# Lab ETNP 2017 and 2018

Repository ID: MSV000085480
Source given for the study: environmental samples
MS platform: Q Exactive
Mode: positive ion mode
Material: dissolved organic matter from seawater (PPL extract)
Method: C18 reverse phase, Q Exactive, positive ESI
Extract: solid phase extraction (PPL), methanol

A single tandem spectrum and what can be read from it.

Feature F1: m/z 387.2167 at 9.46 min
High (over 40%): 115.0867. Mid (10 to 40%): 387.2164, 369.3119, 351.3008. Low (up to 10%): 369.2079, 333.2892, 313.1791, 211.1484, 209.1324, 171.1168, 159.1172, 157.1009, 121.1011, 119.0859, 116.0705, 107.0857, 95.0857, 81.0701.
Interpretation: The ion is C23H31O5+. This scan alone may not settle the call. Some main peaks are unassigned, so the spectrum may be mixed.
